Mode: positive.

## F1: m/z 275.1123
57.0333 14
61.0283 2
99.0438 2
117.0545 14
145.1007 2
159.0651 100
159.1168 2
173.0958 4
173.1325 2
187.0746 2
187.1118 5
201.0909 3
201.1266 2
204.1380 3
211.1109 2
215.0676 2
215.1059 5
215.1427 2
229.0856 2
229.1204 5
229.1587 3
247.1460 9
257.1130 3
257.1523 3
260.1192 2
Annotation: Ion formula probably C12H19O7+. Confidence 0.57. RT = 583 s.
Candidates for C12H18O7 [M+H]+, with the chance of each: 2,3-diacetyloxypropyl 4-oxopentanoate, CC(=O)CCC(=O)OCC(COC(C)=O)OC(C)=O 9%; CC(=O)CCC(=O)OC(COC(C)=O)COC(C)=O (in silico) 8%; something else 83%
Peak assignments: m/z 57.0333 C3H5O+; m/z 117.0545 C5H9O3+; m/z 159.0651 C7H11O4+

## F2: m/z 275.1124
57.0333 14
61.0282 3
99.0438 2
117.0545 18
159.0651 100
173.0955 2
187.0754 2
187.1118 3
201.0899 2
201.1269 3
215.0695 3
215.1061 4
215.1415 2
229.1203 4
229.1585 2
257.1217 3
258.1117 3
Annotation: Ion formula probably C12H19O7+. Confidence 0.57. RT = 592 s.
Candidates for C12H18O7 [M+H]+, with the chance of each: 2,3-diacetyloxypropyl 4-oxopentanoate, CC(=O)CCC(=O)OCC(COC(C)=O)OC(C)=O 9%; CC(=O)CCC(=O)OC(COC(C)=O)COC(C)=O (in silico) 8%; something else 83%
Peak assignments: m/z 57.0333 C3H5O+; m/z 117.0545 C5H9O3+; m/z 159.0651 C7H11O4+

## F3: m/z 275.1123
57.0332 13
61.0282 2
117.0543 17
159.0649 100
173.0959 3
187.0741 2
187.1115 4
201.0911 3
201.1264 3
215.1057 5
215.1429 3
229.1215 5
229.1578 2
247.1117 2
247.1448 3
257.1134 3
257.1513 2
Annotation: Ion formula probably C12H19O7+. Confidence 0.57. RT = 575 s.
Candidates for C12H18O7 [M+H]+, with the chance of each: 2,3-diacetyloxypropyl 4-oxopentanoate, CC(=O)CCC(=O)OCC(COC(C)=O)OC(C)=O 9%; CC(=O)CCC(=O)OC(COC(C)=O)COC(C)=O (in silico) 8%; something else 83%
Peak assignments: m/z 57.0332 C3H5O+; m/z 117.0543 C5H9O3+; m/z 159.0649 C7H11O4+

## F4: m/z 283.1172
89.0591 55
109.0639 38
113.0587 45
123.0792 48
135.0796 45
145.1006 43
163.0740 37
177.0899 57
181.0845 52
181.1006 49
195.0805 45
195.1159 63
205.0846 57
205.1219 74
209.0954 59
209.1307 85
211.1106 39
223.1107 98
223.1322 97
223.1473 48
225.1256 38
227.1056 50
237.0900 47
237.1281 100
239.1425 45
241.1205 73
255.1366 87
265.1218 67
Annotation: Ion formula probably C14H19O6+. This scan alone may not settle the call. RT = 567 s

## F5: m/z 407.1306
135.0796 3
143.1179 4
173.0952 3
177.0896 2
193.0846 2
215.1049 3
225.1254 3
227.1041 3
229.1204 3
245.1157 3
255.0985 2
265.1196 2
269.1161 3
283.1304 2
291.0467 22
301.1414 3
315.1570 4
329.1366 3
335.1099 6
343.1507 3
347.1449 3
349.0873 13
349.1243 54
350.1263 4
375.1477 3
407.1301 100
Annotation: Ion formula probably C18H24NaO9+. Confidence 0.69. RT = 620 s.
Peak assignments: m/z 135.0796 C9H11O+; m/z 173.0952 C12H13O+; m/z 193.0846 C11H13O3+; m/z 225.1254 C14H18NaO+; m/z 227.1041 C13H16NaO2+; m/z 229.1204 C13H18NaO2+; m/z 255.0985 C14H16NaO3+; m/z 265.1196 C16H18NaO2+; m/z 269.1161 C17H17O3+; m/z 283.1304 C16H20NaO3+; m/z 291.0467 C12H12NaO7+; m/z 301.1414 C16H22NaO4+; m/z 335.1099 C15H20NaO7+ (loss of C3H4O2); m/z 349.1243 C16H22NaO7+ (loss of C2H2O2); m/z 407.1301 C18H24NaO9+ precursor

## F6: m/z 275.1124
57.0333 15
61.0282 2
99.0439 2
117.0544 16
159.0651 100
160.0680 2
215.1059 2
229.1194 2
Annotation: Ion formula probably C12H19O7+. Confidence 0.57. RT = 591 s.
Candidates for C12H18O7 [M+H]+, with the chance of each: 2,3-diacetyloxypropyl 4-oxopentanoate, CC(=O)CCC(=O)OCC(COC(C)=O)OC(C)=O 9%; CC(=O)CCC(=O)OC(COC(C)=O)COC(C)=O (in silico) 8%; something else 83%
Peak assignments: m/z 57.0333 C3H5O+; m/z 117.0544 C5H9O3+; m/z 159.0651 C7H11O4+

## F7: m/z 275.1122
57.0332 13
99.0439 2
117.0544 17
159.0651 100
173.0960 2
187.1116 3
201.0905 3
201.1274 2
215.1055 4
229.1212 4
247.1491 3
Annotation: Ion formula probably C12H19O7+. Confidence 0.57. RT = 573 s.
Candidates for C12H18O7 [M+H]+, with the chance of each: 2,3-diacetyloxypropyl 4-oxopentanoate, CC(=O)CCC(=O)OCC(COC(C)=O)OC(C)=O 9%; CC(=O)CCC(=O)OC(COC(C)=O)COC(C)=O (in silico) 8%; something else 83%
Peak assignments: m/z 57.0332 C3H5O+; m/z 117.0544 C5H9O3+; m/z 159.0651 C7H11O4+

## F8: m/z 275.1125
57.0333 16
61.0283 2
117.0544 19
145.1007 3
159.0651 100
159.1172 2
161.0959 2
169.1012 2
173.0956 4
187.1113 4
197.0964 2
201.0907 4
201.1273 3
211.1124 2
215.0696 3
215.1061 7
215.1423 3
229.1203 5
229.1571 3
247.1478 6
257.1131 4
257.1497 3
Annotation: Ion formula probably C12H19O7+. Confidence 0.57. RT = 582 s.
Candidates for C12H18O7 [M+H]+, with the chance of each: 2,3-diacetyloxypropyl 4-oxopentanoate, CC(=O)CCC(=O)OCC(COC(C)=O)OC(C)=O 9%; CC(=O)CCC(=O)OC(COC(C)=O)COC(C)=O (in silico) 8%; something else 83%
Peak assignments: m/z 57.0333 C3H5O+; m/z 117.0544 C5H9O3+; m/z 159.0651 C7H11O4+

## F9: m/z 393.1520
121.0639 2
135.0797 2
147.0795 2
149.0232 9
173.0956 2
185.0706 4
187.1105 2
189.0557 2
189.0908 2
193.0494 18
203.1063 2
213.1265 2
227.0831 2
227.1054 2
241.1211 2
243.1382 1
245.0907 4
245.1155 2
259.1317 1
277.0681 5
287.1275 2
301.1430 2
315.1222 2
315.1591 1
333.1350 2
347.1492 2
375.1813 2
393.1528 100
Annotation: C18H26NaO8+; most likely C18H26O8 as [M+Na]+. No structure assigned. This scan alone may not settle the call. Confidence 0.82. RT = 595 s.
Peak assignments: m/z 121.0639 C8H9O+; m/z 135.0797 C9H11O+; m/z 147.0795 C10H11O+; m/z 149.0232 C8H5O3+; m/z 173.0956 C12H13O+; m/z 187.1105 C13H15O+; m/z 189.0908 C12H13O2+; m/z 193.0494 C10H9O4+; m/z 203.1063 C13H15O2+; m/z 213.1265 C15H17O+; m/z 227.1054 C15H15O2+; m/z 241.1211 C16H17O2+; m/z 243.1382 C16H19O2+; m/z 259.1317 C16H19O3+; m/z 277.0681 C12H14NaO6+; m/z 287.1275 C17H19O4+; m/z 301.1430 C18H21O4+ (loss of H5NaO4); m/z 315.1222 C18H19O5+ (loss of H7NaO3); m/z 393.1528 C18H26NaO8+ precursor

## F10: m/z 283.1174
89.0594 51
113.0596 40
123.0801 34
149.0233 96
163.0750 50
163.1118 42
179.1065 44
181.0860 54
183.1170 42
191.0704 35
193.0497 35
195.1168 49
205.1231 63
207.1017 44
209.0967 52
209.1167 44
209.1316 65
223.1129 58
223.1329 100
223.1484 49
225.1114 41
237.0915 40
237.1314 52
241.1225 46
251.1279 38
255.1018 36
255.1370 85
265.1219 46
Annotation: Ion formula probably C14H19O6+. Confidence 0.78. RT = 574 s.
Peak assignments: m/z 89.0594 C4H9O2+; m/z 113.0596 C6H9O2+; m/z 123.0801 C8H11O+; m/z 149.0233 C8H5O3+; m/z 163.0750 C10H11O2+; m/z 163.1118 C11H15O+; m/z 179.1065 C11H15O2+; m/z 181.0860 C10H13O3+; m/z 191.0704 C11H11O3+ (loss of C3H8O3); m/z 193.0497 C10H9O4+ (loss of C4H10O2); m/z 207.1017 C12H15O3+ (loss of C2H4O3); m/z 209.1167 C12H17O3+ (loss of C2H2O3); m/z 225.1114 C12H17O4+ (loss of C2H2O2)

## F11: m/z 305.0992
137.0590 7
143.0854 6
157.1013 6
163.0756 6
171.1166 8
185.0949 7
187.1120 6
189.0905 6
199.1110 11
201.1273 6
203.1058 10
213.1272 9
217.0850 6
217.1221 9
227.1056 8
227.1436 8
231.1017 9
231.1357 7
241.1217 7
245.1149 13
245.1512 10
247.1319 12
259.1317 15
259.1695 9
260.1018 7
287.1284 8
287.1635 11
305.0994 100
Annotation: Ion formula probably C14H18NaO6+. This scan alone may not settle the call. Confidence 0.86. RT = 572 s.
Peak assignments: m/z 137.0590 C8H9O2+; m/z 143.0854 C11H11+; m/z 157.1013 C12H13+; m/z 163.0756 C10H11O2+; m/z 185.0949 C13H13O+; m/z 187.1120 C13H15O+; m/z 189.0905 C12H13O2+; m/z 203.1058 C13H15O2+; m/z 217.0850 C13H13O3+ (loss of CH5NaO3); m/z 231.1017 C14H15O3+ (loss of H3NaO3); m/z 260.1018 C13H17NaO4+•; m/z 305.0994 C14H18NaO6+ precursor

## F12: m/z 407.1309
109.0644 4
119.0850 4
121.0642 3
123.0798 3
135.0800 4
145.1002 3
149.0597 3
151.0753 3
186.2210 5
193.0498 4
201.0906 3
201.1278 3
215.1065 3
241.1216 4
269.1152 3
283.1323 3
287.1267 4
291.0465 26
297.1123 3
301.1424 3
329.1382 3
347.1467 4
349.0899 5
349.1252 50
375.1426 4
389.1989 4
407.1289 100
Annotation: Ion formula probably C18H24NaO9+. This scan alone may not settle the call. Confidence 0.72. RT = 629 s.
Peak assignments: m/z 109.0644 C7H9O+; m/z 119.0850 C9H11+; m/z 121.0642 C8H9O+; m/z 123.0798 C8H11O+; m/z 135.0800 C9H11O+; m/z 145.1002 C11H13+; m/z 149.0597 C9H9O2+; m/z 151.0753 C9H11O2+; m/z 193.0498 C10H9O4+; m/z 201.0906 C13H13O2+; m/z 201.1278 C14H17O+; m/z 215.1065 C14H15O2+; m/z 241.1216 C16H17O2+; m/z 269.1152 C15H18NaO3+; m/z 287.1267 C17H19O4+; m/z 291.0465 C12H12NaO7+; m/z 349.1252 C16H22NaO7+ (loss of C2H2O2); m/z 407.1289 C18H24NaO9+ precursor

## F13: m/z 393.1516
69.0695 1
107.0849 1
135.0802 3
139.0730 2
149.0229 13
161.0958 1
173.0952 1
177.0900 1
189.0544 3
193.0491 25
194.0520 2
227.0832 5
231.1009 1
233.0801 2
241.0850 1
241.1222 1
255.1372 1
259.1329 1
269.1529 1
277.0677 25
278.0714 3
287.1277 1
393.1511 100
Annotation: Ion formula probably C18H26NaO8+. Confidence 0.51. RT = 611 s.
Peak assignments: m/z 69.0695 C5H9+; m/z 135.0802 C9H11O+; m/z 139.0730 C6H12NaO2+; m/z 149.0229 C8H5O3+; m/z 161.0958 C11H13O+; m/z 173.0952 C12H13O+; m/z 189.0544 C11H9O3+; m/z 193.0491 C10H9O4+; m/z 233.0801 C13H13O4+; m/z 241.1222 C16H17O2+; m/z 277.0677 C12H14NaO6+; m/z 287.1277 C17H19O4+; m/z 393.1511 C18H26NaO8+ precursor

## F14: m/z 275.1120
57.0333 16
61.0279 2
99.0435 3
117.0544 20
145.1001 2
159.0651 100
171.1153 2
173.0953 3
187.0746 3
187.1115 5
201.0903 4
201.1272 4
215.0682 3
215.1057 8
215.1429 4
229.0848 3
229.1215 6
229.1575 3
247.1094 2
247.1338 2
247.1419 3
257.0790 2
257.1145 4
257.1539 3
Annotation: Ion formula probably C12H19O7+. Confidence 0.57. RT = 566 s.
Candidates for C12H18O7 [M+H]+, with the chance of each: 2,3-diacetyloxypropyl 4-oxopentanoate, CC(=O)CCC(=O)OCC(COC(C)=O)OC(C)=O 9%; CC(=O)CCC(=O)OC(COC(C)=O)COC(C)=O (in silico) 8%; something else 83%
Peak assignments: m/z 57.0333 C3H5O+; m/z 117.0544 C5H9O3+; m/z 159.0651 C7H11O4+

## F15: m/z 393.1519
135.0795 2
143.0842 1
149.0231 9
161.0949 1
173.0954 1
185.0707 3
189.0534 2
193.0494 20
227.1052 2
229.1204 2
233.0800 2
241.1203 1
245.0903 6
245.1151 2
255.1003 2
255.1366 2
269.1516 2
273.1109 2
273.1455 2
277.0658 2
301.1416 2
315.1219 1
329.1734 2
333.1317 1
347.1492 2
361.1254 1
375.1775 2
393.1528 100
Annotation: C18H26NaO8+; most likely C18H26O8 as [M+Na]+. No structure assigned. This scan alone may not settle the call. Confidence 0.82. RT = 594 s.
Peak assignments: m/z 135.0795 C9H11O+; m/z 149.0231 C8H5O3+; m/z 161.0949 C11H13O+; m/z 173.0954 C12H13O+; m/z 189.0534 C11H9O3+; m/z 193.0494 C10H9O4+; m/z 227.1052 C15H15O2+; m/z 229.1204 C13H18NaO2+; m/z 233.0800 C13H13O4+; m/z 241.1203 C14H18NaO2+; m/z 245.1151 C13H18NaO3+; m/z 255.1003 C16H15O3+; m/z 255.1366 C17H19O2+; m/z 269.1516 C16H22NaO2+; m/z 273.1109 C16H17O4+; m/z 273.1455 C15H22NaO3+; m/z 301.1416 C16H22NaO4+ (loss of C2H4O4); m/z 315.1219 C18H19O5+ (loss of H7NaO3); m/z 333.1317 C18H21O6+ (loss of H5NaO2); m/z 361.1254 C17H22NaO7+ (loss of CH4O); m/z 393.1528 C18H26NaO8+ precursor

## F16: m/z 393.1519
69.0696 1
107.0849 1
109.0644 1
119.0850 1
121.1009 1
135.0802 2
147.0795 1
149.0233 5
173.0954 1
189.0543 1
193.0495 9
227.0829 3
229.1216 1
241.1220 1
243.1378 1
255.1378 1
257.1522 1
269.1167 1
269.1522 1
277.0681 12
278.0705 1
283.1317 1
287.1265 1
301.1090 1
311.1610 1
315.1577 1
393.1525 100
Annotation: Ion formula probably C18H26NaO8+. Confidence 0.51. RT = 602 s.
Peak assignments: m/z 69.0696 C5H9+; m/z 107.0849 C8H11+; m/z 109.0644 C7H9O+; m/z 119.0850 C9H11+; m/z 121.1009 C9H13+; m/z 135.0802 C9H11O+; m/z 147.0795 C10H11O+; m/z 149.0233 C8H5O3+; m/z 173.0954 C12H13O+; m/z 189.0543 C11H9O3+; m/z 193.0495 C10H9O4+; m/z 229.1216 C15H17O2+; m/z 241.1220 C16H17O2+; m/z 243.1378 C16H19O2+; m/z 255.1378 C17H19O2+; m/z 257.1522 C17H21O2+; m/z 269.1167 C17H17O3+; m/z 277.0681 C12H14NaO6+; m/z 287.1265 C17H19O4+; m/z 393.1525 C18H26NaO8+ precursor

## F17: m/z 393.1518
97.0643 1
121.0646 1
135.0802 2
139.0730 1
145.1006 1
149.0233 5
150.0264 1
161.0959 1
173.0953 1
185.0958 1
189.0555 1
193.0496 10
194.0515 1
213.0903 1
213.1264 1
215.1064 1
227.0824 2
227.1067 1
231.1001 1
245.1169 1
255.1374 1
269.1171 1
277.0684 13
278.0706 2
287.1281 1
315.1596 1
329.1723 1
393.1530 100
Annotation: Ion formula probably C18H26NaO8+. Confidence 0.51. RT = 603 s.
Peak assignments: m/z 97.0643 C6H9O+; m/z 121.0646 C8H9O+; m/z 135.0802 C9H11O+; m/z 139.0730 C6H12NaO2+; m/z 145.1006 C11H13+; m/z 149.0233 C8H5O3+; m/z 161.0959 C11H13O+; m/z 173.0953 C12H13O+; m/z 185.0958 C13H13O+; m/z 193.0496 C10H9O4+; m/z 213.0903 C14H13O2+; m/z 213.1264 C15H17O+; m/z 215.1064 C14H15O2+; m/z 227.1067 C15H15O2+; m/z 231.1001 C14H15O3+; m/z 245.1169 C15H17O3+; m/z 255.1374 C17H19O2+; m/z 269.1171 C17H17O3+; m/z 277.0684 C12H14NaO6+; m/z 287.1281 C17H19O4+; m/z 393.1530 C18H26NaO8+ precursor

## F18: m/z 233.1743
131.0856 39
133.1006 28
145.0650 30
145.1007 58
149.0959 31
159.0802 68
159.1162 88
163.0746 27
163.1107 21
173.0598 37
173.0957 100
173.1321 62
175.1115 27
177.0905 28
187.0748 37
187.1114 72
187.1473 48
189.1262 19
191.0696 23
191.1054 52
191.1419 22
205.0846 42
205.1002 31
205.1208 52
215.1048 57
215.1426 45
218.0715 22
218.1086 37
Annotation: No confident formula. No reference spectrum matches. RT = 567 s

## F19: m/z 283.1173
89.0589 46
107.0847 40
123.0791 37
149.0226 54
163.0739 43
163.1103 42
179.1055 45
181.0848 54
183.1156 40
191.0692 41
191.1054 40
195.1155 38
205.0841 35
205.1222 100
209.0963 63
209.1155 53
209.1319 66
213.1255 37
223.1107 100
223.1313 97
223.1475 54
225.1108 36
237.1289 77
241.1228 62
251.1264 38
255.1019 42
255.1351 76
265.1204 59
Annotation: Ion formula probably C14H19O6+. This scan alone may not settle the call. RT = 575 s

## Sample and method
Source given for the study: environmental samples
Acquired on: Q Exactive
Preparation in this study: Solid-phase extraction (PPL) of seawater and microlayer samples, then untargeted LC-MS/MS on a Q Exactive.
Material: dissolved organic matter
Extract: solid-phase extraction (PPL)
Setting: seaspray mesocosm
Title: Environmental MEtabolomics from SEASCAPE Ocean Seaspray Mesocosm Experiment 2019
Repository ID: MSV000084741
